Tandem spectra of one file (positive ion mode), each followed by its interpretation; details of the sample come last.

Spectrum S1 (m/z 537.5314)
535.2772 : 0.03
488.3393 : 0.03
363.7812 : 0.03
363.2872 : 0.03
339.1361 : 0.03
323.1545 : 0.03
311.1787 : 0.03
307.1469 : 0.04
306.2112 : 0.03
305.1330 : 0.03
300.3045 : 0.03
299.3008 : 0.16 "C18H39N2O+"
295.1837 : 0.05
295.1490 : 0.07
295.1108 : 0.04
283.2789 : 0.12
282.2759 : 1.00 "C18H36NO+"
281.2941 : 0.14 "C18H37N2+"
267.1179 : 0.06
258.2220 : 0.03
255.1225 : 0.04
253.1253 : 0.04
251.1306 : 0.10
249.1079 : 0.03
239.0870 : 0.08
237.1066 : 0.06
233.1077 : 0.04
221.1138 : 0.04
207.0923 : 0.03
206.0913 : 0.03
195.0593 : 0.03
181.0784 : 0.06
179.0670 : 0.06
163.0718 : 0.06
149.0530 : 0.03
111.0464 : 0.04
Identity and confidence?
Ion formula probably C34H69N2O2+. RT 10.5 min.
Chance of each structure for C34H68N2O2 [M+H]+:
- N-[2-(hexadecanoylamino)ethyl]hexadecanamide, CCCCCCCCCCCCCCCC(=O)NCCNC(=O)CCCCCCCCCCCCCCC 34%
- none of these 66%

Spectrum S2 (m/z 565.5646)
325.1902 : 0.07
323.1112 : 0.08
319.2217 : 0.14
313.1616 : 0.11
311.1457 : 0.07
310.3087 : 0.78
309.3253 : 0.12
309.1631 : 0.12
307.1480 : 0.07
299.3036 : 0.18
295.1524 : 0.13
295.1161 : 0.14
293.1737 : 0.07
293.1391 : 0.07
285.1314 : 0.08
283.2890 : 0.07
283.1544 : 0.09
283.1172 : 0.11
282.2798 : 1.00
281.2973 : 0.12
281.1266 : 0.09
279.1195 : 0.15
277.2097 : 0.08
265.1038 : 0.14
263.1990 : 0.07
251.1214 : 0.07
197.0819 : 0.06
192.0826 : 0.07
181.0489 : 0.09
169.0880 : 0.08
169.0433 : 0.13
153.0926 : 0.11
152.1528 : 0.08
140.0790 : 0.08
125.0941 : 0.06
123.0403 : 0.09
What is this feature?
Ion formula probably C36H73N2O2+. This spectrum alone may not be enough to confirm it. RT 10.5 min.

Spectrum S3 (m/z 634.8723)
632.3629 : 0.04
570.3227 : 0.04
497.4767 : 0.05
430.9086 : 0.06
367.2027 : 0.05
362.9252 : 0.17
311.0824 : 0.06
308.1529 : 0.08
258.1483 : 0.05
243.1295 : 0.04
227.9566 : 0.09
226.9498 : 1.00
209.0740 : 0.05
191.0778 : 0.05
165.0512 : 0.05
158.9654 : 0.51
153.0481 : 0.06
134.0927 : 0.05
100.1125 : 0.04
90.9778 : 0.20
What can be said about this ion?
Reads as inorganic or metal-containing ion. RT 13.2 min.

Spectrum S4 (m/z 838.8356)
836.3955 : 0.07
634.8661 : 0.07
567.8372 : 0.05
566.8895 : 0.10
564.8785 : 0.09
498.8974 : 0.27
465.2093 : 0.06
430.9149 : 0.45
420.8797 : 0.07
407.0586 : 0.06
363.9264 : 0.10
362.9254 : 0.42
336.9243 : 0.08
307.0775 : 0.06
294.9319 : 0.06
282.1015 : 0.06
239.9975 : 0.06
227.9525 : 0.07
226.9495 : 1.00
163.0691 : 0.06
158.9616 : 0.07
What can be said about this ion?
Likely salt cluster ion: C12H8O20F6Na11+. RT 13.2 min.

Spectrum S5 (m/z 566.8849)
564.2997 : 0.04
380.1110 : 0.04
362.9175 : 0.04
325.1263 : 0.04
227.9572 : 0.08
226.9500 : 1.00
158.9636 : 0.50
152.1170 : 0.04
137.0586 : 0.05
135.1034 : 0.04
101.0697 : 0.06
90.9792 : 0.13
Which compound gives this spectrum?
Reads as inorganic or metal-containing ion. RT 13.2 min.

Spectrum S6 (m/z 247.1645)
208.1142 : 0.03
188.0787 : 0.03
158.0783 : 0.02
149.0904 : 0.03
148.0853 : 0.25 "C8H10N3+ loss of C4H9N3"
147.0654 : 0.02
130.0747 : 0.03
125.0877 : 0.08
124.0866 : 1.00 "C6H10N3+"
122.0709 : 0.03
108.0623 : 0.05
107.0609 : 0.16 "C6H7N2+"
105.0704 : 0.03
105.0434 : 0.02
83.0611 : 0.04
Which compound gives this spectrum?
Ion formula probably C12H19N6+. RT 13.3 min.

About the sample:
Acquired on: maXis
Method: LC-MS maXis
Run type: blank
Project: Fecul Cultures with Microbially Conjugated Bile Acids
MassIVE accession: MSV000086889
